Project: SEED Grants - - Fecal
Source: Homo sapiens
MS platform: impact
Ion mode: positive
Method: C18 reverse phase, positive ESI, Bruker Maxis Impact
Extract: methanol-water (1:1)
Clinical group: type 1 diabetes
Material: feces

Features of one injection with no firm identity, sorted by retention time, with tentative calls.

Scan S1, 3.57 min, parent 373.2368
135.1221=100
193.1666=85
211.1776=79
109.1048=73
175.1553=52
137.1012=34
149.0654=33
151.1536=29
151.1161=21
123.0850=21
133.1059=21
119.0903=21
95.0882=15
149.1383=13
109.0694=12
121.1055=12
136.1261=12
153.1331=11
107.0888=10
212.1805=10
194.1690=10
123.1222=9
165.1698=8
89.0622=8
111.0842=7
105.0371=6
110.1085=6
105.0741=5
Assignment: Tentative composition C18H33N2O6+. This spectrum alone may not be enough to confirm it. Much of the strong signal is not assigned to this ion.

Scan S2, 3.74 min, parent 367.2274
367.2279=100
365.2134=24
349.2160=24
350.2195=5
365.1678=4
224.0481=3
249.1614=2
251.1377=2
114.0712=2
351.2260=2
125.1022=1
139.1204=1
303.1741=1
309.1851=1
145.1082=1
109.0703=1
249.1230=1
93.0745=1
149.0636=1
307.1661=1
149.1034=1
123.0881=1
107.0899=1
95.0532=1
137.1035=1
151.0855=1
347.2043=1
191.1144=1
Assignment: Tentative composition C24H31O3+.

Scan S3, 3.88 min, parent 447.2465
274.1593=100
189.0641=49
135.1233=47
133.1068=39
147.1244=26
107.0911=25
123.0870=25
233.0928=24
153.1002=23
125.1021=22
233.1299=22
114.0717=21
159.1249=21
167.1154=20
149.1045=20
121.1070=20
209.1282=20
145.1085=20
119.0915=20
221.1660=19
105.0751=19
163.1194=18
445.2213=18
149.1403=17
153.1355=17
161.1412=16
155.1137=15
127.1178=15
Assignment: Fragments with one fitting formula: 149.1403 C5H17N4O+, 147.1244 C5H15N4O+.

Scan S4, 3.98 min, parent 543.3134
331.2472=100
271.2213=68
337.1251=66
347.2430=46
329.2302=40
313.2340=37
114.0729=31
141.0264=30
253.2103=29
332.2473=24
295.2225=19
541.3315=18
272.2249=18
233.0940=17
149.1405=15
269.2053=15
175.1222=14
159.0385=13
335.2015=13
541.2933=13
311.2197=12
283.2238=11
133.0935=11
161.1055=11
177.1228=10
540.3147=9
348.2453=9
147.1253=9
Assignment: Fragments with one fitting formula: 149.1405 C5H17N4O+, 147.1253 C5H15N4O+.

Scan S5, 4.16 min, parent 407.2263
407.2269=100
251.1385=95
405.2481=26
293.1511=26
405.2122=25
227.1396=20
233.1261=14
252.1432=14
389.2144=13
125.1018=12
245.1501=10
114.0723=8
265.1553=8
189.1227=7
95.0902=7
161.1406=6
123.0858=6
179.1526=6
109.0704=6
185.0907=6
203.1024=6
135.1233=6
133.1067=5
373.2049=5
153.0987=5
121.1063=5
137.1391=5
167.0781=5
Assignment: Losses from the precursor: H2O to 389.2144. Fragments with one fitting formula: 161.1406 C6H17N4O+.

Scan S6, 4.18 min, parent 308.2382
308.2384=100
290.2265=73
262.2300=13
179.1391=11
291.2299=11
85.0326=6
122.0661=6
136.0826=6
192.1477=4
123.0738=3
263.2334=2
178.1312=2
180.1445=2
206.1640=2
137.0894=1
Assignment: Losses from the precursor: H2O to 290.2265, CH2O2 to 262.2300.

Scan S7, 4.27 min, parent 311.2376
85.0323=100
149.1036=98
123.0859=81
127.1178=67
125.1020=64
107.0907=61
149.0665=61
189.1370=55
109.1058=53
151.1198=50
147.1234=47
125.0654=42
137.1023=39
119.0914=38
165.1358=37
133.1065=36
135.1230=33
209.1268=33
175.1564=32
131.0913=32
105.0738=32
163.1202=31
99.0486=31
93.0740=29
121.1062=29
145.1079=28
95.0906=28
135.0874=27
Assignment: Fragments with one fitting formula: 147.1234 C5H15N4O+.

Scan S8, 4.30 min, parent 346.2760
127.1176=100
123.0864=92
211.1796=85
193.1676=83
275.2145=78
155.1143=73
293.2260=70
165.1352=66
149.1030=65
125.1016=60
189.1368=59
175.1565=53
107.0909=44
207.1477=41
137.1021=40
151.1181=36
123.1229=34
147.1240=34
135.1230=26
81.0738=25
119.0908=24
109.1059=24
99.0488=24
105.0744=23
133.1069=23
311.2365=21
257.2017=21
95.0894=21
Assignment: Tentative composition C22H36NO2+. This spectrum alone may not be enough to confirm it. Much of the strong signal is not assigned to this ion.

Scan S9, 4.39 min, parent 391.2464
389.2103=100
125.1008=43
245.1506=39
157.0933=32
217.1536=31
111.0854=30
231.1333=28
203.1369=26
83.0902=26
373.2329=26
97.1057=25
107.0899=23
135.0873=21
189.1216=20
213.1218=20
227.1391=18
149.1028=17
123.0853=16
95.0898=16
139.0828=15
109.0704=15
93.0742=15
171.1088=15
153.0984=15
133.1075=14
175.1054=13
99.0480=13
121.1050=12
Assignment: Tentative composition C21H36NaO5+. This ion alone may not settle the call.

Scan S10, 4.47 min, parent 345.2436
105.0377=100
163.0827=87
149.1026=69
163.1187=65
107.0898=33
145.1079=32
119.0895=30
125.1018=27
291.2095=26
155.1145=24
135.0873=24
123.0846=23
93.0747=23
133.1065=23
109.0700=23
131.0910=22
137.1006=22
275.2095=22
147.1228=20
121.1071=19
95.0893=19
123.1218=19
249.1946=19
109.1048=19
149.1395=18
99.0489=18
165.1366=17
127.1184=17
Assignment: Losses from the precursor: 3 H2O to 291.2095. Fragments with one fitting formula: 149.1395 C5H17N4O+, 147.1228 C5H15N4O+.

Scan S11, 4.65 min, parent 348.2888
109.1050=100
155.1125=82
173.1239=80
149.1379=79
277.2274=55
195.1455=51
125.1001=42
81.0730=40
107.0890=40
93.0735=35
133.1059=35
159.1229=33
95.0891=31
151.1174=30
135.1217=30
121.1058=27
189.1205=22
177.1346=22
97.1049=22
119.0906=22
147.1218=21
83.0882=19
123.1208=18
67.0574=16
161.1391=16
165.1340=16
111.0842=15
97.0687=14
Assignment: No confident match or formula.

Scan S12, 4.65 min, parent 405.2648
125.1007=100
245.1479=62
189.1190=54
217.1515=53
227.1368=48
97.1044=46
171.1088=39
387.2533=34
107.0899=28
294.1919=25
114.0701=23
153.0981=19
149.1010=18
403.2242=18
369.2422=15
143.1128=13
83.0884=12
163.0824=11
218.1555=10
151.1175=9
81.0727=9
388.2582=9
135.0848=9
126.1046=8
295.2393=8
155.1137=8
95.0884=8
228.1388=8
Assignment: Tentative composition C24H37O5+. This scan alone may not settle the call. Much of the strong signal is not assigned to this ion.

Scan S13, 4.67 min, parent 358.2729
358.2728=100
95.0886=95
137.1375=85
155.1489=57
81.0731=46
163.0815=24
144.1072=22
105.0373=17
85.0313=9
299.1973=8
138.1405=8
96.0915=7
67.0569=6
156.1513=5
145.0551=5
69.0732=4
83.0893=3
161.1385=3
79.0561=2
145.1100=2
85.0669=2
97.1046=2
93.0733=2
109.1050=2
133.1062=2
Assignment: Tentative composition C21H37NNaO2+. This ion alone may not settle the call. Much of the strong signal is not assigned to this ion.

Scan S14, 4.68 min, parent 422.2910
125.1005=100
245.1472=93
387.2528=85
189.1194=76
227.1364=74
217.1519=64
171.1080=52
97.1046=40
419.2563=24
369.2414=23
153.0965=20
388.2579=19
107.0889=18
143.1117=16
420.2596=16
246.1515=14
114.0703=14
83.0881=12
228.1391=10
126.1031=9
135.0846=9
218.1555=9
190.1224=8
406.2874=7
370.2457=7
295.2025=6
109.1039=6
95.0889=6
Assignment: Tentative composition C24H40NO5+. This spectrum alone may not be enough to confirm it. Much of the strong signal is not assigned to this ion.

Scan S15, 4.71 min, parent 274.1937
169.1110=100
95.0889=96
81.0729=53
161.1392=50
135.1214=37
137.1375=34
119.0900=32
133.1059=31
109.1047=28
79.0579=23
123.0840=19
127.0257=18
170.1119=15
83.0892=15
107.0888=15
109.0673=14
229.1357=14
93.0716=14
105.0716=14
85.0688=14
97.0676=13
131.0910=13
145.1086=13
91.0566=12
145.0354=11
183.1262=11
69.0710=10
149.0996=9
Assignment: Losses from the precursor: C2H7N to 229.1357. Fragments with one fitting formula: 161.1392 C6H17N4O+, 69.0710 C5H9+.
